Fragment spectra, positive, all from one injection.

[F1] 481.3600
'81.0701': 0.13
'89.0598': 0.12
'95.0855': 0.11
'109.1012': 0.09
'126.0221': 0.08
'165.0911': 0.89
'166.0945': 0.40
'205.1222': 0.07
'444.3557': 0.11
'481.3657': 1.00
Low-mass fragments fit 109.1012 C8H13+, 95.0855 C7H11+, 89.0598 C4H9O2+, 81.0701 C6H9+. No confident formula. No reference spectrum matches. It comes off at 5.4 min.

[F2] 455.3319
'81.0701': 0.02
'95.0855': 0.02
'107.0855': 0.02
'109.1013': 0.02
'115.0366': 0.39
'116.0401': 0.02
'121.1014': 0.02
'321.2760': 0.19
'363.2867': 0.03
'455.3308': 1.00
Low-mass fragments fit 109.1013 C8H13+, 107.0855 C8H11+, 95.0855 C7H11+. No confident formula. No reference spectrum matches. It comes off at 5.5 min.

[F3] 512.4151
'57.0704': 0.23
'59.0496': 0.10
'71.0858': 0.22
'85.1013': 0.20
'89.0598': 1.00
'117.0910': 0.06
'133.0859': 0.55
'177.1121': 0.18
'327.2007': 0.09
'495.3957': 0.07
[M+NH4]+ of C26H54O8; a weak lead is Dodecylheptaglycol, CCCCCCCCCCCCOCCOCCOCCOCCOCCOCCOCCO or something close to it. Class: Organooxygen compounds. (p = 0.53). It comes off at 5.5 min.
Structure candidates for C26H54O8 [M+NH4]+, most likely first: Dodecylheptaglycol, CCCCCCCCCCCCOCCOCCOCCOCCOCCOCCOCCO (0.53); none of these (0.47)

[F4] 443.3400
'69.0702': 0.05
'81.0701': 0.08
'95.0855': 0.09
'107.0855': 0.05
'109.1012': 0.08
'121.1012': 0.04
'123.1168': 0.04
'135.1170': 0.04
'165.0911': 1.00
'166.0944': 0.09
Low-mass fragments fit 109.1012 C8H13+, 95.0855 C7H11+, 81.0701 C6H9+. No confident formula. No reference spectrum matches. It comes off at 5.5 min.

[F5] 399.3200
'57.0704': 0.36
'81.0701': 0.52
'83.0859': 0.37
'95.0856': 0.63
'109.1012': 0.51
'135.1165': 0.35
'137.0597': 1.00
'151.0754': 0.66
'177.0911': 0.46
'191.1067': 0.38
Low-mass fragments fit 135.1165 C10H15+, 109.1012 C8H13+, 95.0856 C7H11+, 83.0859 C6H11+, 81.0701 C6H9+, 57.0704 C4H9+. Candidate ion formulas, none certain: C22H43N2O4+ 0.34. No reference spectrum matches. It comes off at 5.5 min.

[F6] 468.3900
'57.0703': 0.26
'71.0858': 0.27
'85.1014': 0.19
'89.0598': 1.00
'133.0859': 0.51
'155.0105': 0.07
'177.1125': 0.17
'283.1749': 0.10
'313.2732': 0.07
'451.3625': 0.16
Mass differences fit NH3 to 451.3625. [M+NH4]+ of C24H50O7; a weak lead is Hexaethylene glycol monododecyl ether, CCCCCCCCCCCCOCCOCCOCCOCCOCCOCCO or something close to it. Class: Organooxygen compounds. (p = 0.55). It comes off at 5.5 min.
Structure candidates for C24H50O7 [M+NH4]+, most likely first: Hexaethylene glycol monododecyl ether, CCCCCCCCCCCCOCCOCCOCCOCCOCCOCCO (0.55); none of these (0.45)

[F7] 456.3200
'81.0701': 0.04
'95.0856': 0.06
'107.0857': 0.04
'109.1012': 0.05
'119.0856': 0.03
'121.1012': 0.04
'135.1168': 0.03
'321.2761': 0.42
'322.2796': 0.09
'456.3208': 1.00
Low-mass fragments fit 135.1168 C10H15+, 121.1012 C9H13+, 119.0856 C9H11+, 109.1012 C8H13+, 107.0857 C8H11+, 95.0856 C7H11+, 81.0701 C6H9+. No confident formula. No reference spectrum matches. It comes off at 5.5 min.

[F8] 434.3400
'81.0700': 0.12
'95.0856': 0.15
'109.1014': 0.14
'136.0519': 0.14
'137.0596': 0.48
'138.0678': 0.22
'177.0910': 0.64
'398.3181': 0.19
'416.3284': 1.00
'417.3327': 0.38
Mass differences fit H2O to 416.3284, 2 H2O to 398.3181. Low-mass fragments fit 109.1014 C8H13+, 95.0856 C7H11+, 81.0700 C6H9+. Candidate ion formulas, none certain: C25H44N3O3+ 0.44. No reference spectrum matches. It comes off at 5.5 min.

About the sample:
Source: Mus musculus
Instrument: Q Exactive
Study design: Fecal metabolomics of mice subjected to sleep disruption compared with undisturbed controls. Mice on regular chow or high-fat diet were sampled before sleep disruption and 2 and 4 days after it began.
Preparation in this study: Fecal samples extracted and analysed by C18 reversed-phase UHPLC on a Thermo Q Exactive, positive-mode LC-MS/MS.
Time: day 4 of sleep disruption
Method: C18 RP UHPLC, Q Exactive, positive mode
Medium: high-fat diet
Treatment: control (no sleep disruption)
Strain: C57BL/6N
Material: feces
Latitude and longitude as deposited: 42.06 N, 87.67 W
Title: ONR MouseStudy
MassIVE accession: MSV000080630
